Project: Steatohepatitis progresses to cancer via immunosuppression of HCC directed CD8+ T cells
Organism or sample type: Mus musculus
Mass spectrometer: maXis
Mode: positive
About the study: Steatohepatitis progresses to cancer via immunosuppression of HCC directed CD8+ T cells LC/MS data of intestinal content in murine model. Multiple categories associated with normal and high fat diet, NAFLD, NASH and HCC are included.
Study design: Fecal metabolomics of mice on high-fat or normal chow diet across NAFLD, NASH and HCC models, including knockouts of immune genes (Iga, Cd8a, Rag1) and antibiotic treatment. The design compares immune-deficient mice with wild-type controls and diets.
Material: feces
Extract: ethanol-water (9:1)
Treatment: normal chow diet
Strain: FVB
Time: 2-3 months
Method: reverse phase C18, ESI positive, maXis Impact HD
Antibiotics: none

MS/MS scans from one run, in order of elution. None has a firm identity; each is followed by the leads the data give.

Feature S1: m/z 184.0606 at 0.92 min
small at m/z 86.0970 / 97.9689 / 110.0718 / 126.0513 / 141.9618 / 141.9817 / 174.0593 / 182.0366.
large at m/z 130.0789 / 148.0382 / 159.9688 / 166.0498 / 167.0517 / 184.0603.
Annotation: Ion formula probably C8H10NO4+.

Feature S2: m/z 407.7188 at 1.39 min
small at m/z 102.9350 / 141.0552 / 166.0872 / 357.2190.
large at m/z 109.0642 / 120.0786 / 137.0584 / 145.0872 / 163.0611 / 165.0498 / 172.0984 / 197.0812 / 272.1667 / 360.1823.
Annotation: Low-mass fragments fit 141.0552 C7H9O3+.

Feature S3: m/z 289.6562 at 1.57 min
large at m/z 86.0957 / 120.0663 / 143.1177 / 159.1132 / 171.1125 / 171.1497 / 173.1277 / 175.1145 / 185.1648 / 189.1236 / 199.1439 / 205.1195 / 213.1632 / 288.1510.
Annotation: Low-mass fragments fit 86.0957 C5H12N+.

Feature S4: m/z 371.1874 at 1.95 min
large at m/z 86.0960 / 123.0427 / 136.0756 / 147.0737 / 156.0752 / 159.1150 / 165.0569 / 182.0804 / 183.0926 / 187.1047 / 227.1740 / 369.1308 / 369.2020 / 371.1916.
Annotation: Low-mass fragments fit 136.0756 C8H10NO+, 86.0960 C5H12N+.

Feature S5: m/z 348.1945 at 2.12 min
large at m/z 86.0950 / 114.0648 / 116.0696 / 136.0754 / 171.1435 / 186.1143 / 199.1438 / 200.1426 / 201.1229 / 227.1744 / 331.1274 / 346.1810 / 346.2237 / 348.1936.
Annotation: Unknown.

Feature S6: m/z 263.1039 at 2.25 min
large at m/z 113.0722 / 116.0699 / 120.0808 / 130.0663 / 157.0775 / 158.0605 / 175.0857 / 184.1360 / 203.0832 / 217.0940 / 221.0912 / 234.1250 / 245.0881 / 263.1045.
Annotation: Mass differences fit C2H4O2 to 203.0832. Low-mass fragments fit 120.0808 C8H10N+, 116.0699 C5H10NO2+.

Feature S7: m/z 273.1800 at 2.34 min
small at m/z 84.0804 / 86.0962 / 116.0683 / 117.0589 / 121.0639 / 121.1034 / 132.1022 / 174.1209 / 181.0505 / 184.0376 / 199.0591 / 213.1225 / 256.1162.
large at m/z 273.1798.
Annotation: Low-mass fragments fit 132.1022 C6H14NO2+, 86.0962 C5H12N+, 84.0804 C5H10N+.

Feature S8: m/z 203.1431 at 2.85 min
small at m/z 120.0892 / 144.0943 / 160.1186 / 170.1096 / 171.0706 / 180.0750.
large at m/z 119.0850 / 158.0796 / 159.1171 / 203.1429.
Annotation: Ion formula C14H19O+; adduct and structure open. A better scan would help confirm this. (p = 0.97)

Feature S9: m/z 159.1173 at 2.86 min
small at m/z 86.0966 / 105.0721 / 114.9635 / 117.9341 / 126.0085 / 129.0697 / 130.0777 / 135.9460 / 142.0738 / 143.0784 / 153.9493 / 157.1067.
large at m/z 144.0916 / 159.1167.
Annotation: Low-mass fragments fit 129.0697 C10H9+.

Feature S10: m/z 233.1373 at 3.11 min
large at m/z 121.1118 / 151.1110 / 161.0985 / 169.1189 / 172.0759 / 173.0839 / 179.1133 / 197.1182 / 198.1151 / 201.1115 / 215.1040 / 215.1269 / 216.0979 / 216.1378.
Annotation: Mass differences fit H2O to 215.1269, CH4O to 201.1115.

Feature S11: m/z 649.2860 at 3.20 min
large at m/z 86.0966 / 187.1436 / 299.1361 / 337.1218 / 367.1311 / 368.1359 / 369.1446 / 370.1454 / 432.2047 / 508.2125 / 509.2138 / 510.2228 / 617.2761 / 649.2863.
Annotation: Low-mass fragments fit 86.0966 C5H12N+.

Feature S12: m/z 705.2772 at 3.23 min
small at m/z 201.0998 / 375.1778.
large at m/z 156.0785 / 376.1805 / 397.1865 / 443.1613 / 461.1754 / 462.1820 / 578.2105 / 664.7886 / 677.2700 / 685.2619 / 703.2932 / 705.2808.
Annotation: No confident match or formula.

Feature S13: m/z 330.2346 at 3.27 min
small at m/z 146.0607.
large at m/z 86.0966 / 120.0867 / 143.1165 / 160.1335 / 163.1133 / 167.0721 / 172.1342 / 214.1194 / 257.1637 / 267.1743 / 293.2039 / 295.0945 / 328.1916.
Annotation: Low-mass fragments fit 160.1335 C8H18NO2+, 86.0966 C5H12N+.

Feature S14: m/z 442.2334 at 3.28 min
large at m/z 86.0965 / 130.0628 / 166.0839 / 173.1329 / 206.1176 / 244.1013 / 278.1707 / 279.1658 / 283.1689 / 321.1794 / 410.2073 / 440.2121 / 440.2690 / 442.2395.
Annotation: Mass differences fit CH4O to 410.2073. Low-mass fragments fit 173.1329 C13H17+, 86.0965 C5H12N+.

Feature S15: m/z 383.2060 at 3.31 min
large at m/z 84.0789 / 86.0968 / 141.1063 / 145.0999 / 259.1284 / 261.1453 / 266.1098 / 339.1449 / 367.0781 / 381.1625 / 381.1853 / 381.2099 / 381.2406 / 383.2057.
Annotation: Low-mass fragments fit 86.0968 C5H12N+.

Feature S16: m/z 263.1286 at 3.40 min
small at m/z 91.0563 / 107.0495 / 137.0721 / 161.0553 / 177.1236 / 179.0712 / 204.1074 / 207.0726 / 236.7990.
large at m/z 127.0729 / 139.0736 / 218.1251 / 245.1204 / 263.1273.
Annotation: Ion formula probably C15H19O4+. A better scan would help confirm this.

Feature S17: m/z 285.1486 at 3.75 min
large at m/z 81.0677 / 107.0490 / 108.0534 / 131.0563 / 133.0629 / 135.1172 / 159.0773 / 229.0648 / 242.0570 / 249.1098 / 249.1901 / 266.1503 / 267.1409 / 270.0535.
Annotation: Fragments: 135.1172 C10H15+, 107.0490 C7H7O+. Ion formula probably C18H21O3+.

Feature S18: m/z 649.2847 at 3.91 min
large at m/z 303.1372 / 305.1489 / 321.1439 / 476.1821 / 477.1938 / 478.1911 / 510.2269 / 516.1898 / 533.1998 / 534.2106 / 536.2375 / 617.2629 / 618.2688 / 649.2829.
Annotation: Unassigned.

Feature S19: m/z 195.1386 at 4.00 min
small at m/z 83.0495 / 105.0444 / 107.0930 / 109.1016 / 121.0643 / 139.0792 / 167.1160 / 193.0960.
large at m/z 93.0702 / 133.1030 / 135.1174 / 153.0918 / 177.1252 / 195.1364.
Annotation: Ion C12H19O2+, likely [M+H]+ of C12H18O2; structure open. (p = 0.86)

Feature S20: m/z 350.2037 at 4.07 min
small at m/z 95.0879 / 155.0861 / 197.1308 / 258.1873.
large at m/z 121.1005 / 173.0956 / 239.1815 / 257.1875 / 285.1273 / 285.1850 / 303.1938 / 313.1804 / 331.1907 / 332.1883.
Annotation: Low-mass fragments fit 121.1005 C9H13+.

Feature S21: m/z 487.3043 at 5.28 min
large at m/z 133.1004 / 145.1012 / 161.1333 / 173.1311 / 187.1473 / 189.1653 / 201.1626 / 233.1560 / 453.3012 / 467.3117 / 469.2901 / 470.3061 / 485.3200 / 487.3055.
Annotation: Ion formula C29H43O6+; adduct and structure open.

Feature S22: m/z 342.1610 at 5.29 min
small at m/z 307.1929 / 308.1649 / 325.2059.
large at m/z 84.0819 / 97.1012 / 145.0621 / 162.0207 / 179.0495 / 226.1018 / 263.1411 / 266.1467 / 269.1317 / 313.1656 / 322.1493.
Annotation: Low-mass fragments fit 97.1012 C7H13+.

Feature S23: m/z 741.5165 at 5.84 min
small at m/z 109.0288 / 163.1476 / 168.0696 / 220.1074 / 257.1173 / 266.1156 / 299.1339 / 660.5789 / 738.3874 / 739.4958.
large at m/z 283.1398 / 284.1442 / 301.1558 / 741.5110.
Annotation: Low-mass fragments fit 163.1476 C12H19+, 109.0288 C6H5O2+.

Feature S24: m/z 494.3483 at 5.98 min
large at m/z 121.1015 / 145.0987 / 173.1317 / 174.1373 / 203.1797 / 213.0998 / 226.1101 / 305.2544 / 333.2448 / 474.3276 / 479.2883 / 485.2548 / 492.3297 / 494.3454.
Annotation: Main product ions: 203.1797 C15H23+, 173.1317 C13H17+, 121.1015 C9H13+. Ion formula probably C28H48NO6+. Much of the strong signal is not assigned to this ion.

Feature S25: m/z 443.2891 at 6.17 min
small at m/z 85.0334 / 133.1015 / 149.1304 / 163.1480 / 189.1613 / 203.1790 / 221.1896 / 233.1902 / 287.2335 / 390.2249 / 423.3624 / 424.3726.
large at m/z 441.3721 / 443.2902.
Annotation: Ion formula probably C24H40N2NaO4+. Another ion of the same compound would help confirm this.

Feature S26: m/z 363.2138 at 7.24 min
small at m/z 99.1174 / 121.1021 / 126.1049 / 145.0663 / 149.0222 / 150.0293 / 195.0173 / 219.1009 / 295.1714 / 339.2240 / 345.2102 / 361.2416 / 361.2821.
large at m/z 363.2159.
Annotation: Low-mass fragments fit 150.0293 C6H4N3O2+, 99.1174 C7H15+.

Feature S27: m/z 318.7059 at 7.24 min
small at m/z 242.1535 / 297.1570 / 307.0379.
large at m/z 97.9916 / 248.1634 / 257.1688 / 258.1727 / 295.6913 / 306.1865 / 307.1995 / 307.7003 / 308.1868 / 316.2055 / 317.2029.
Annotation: Unassigned.

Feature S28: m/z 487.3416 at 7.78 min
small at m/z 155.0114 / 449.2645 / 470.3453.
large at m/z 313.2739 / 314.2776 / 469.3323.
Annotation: Ion C30H47O5+, likely [M+H]+ of C30H46O5; structure open. (p = 0.74)

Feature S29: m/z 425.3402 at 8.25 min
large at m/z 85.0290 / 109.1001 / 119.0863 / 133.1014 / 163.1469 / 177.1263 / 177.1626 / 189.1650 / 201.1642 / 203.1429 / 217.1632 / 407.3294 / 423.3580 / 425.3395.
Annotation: Ion formula C29H45O2+; adduct and structure open. A better scan would help confirm this.
